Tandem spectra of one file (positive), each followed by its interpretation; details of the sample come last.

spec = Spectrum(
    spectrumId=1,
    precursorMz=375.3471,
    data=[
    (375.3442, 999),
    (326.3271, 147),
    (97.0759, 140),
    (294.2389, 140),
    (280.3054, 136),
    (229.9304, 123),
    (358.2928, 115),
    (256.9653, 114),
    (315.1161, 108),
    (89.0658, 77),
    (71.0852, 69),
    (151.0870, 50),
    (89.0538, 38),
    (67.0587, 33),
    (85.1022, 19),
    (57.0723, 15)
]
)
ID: Tentative composition C22H47O4+. This ion alone may not settle the call. Retention 3.8 min.

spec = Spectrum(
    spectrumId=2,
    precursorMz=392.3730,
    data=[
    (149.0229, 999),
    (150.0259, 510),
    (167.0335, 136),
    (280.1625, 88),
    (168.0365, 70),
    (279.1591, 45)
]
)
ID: Tentative composition C22H50NO4+. The call may need more than this one scan. Retention 3.8 min.

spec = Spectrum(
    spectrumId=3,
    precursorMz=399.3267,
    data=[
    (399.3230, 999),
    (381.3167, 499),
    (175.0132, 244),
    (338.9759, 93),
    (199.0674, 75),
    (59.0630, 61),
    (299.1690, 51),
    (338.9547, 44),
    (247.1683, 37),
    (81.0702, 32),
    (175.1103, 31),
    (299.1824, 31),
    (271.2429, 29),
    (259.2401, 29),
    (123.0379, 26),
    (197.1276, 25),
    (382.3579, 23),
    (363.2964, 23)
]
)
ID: Tentative composition C27H43O2+. Retention 3.8 min.

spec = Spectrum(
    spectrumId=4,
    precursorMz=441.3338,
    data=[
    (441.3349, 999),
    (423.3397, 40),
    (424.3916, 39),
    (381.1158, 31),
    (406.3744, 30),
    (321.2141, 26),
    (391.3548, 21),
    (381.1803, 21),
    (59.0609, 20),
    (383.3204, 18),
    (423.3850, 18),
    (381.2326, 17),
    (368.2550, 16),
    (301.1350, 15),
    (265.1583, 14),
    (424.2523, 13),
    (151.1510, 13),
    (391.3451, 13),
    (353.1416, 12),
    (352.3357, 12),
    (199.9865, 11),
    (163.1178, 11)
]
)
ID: By mass alone: 59.0609 C2H7N2+. Formula: undetermined. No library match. Retention 4.1 min.

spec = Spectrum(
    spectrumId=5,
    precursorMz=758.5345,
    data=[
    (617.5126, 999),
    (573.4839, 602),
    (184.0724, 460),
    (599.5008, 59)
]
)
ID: Tentative composition C41H77NO9P+. (p = 0.65). Retention 5.2 min.
Fragment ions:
m/z 184.0724 C5H15NO4P+
m/z 573.4839 C37H65O4+ (loss of C4H12NO5P)
m/z 599.5008 C39H67O4+ (loss of C2H10NO5P)
m/z 617.5126 C39H69O5+ (loss of C2H8NO4P)

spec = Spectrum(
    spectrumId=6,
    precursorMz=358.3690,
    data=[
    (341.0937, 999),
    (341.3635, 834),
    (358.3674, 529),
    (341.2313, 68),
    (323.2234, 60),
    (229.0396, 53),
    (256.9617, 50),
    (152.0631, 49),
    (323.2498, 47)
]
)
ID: Tentative composition C22H48NO2+. Retention 5.3 min.

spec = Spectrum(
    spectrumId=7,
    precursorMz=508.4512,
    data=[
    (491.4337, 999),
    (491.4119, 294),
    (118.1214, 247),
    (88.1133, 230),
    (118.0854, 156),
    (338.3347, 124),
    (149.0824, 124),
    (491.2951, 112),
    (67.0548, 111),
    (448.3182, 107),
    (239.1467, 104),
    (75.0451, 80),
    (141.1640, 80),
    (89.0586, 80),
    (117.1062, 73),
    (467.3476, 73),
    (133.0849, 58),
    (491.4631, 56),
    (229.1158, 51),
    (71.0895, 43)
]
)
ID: By mass alone: 141.1640 C10H21+, 118.1214 C6H16NO+, 118.0854 C5H12NO2+, 89.0586 C4H9O2+, 67.0548 C5H7+. Formula: undetermined. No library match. Retention 4.6 min.

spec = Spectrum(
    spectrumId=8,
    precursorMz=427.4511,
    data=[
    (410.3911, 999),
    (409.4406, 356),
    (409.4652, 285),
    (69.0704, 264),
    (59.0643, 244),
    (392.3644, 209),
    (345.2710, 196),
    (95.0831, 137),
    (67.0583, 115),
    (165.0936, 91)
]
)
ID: Precursor loses H2O to 409.4406. By mass alone: 69.0704 C5H9+. Formula: undetermined. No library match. Retention 5.2 min.

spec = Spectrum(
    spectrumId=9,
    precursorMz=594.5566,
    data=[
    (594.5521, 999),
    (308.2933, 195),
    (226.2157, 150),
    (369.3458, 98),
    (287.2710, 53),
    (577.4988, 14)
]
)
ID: Candidate ion formulas, none certain: C36H72N3O3+ 0.32. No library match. Retention 5.5 min.

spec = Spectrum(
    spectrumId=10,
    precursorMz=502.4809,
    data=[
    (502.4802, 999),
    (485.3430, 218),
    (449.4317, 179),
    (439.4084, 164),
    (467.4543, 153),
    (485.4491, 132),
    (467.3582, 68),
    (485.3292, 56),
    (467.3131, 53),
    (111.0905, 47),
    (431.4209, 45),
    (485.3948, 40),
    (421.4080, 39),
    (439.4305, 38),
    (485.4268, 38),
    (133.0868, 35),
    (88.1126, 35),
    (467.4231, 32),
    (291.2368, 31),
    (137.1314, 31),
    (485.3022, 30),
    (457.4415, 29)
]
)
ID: By mass alone: 137.1314 C10H17+, 88.1126 C5H14N+. Formula: undetermined. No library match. Retention 4.6 min.

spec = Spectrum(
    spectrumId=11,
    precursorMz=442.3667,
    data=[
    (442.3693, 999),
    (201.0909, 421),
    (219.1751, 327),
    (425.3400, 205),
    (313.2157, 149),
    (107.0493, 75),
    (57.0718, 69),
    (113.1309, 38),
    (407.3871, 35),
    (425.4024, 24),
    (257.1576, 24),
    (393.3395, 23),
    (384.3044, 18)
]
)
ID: Tentative composition C29H48NO2+. (p = 0.66). Retention 4.2 min.
Fragment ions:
m/z 107.0493 C7H7O+
m/z 201.0909 C13H13O2+
m/z 219.1751 C15H23O+
m/z 313.2157 C21H29O2+ (loss of C8H19N)
m/z 425.3400 C29H45O2+ (loss of NH3)
m/z 442.3693 C29H48NO2+ precursor
Possible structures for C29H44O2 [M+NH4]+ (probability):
Antioxidant 702, CC(C)(C)c1cc(Cc2cc(C(C)(C)C)c(O)c(C(C)(C)C)c2)cc(C(C)(C)C)c1O (30%)
other (70%)

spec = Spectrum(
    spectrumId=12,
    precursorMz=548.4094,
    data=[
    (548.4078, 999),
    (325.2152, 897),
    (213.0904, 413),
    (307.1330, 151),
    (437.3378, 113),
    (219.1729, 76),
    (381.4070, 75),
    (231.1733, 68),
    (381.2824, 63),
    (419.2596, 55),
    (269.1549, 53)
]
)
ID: Tentative composition C36H54NO3+. (p = 0.56). Retention 4.6 min.
Fragment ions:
m/z 213.0904 C14H13O2+
m/z 219.1729 C15H23O+
m/z 231.1733 C16H23O+
m/z 307.1330 C20H19O3+
m/z 325.2152 C22H29O2+
m/z 419.2596 C28H35O3+ (loss of C8H19N)
m/z 548.4078 C36H54NO3+ precursor

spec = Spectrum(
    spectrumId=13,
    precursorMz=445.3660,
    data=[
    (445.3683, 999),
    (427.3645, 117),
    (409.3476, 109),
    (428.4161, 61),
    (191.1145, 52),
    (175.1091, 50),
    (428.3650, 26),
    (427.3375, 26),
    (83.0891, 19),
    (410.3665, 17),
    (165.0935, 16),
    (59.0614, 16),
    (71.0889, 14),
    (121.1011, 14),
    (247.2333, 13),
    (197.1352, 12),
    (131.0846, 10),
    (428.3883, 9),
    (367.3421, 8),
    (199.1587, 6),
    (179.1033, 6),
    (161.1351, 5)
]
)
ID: By mass alone: 131.0846 C10H11+, 121.1011 C9H13+. Formula: undetermined. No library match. Retention 4.5 min.

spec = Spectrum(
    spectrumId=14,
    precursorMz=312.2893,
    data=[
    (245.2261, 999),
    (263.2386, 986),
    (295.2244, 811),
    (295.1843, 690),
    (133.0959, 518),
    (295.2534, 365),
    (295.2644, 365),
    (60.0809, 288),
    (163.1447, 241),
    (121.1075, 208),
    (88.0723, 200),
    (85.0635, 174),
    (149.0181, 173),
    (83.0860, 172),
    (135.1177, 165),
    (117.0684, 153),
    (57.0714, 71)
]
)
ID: Composition C19H38NO2+; not identified further. Retention 4.2 min.

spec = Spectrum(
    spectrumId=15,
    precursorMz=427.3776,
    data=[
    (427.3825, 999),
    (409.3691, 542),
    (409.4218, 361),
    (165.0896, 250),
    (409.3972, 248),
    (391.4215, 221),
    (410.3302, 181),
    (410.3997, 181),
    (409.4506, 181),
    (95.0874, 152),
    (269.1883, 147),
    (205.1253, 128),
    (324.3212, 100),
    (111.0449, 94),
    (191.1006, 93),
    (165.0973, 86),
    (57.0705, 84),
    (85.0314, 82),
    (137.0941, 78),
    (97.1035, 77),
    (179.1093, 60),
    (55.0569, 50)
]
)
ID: By mass alone: 57.0705 C4H9+. Formula: undetermined. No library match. Retention 4.9 min.

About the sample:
Species: Aedes albopictus
Material: eggs
Time: 11 days post-oviposition
Method: QTOF positive mode
Treatment: short day photoperiod (8h light:16h dark), diapause
Data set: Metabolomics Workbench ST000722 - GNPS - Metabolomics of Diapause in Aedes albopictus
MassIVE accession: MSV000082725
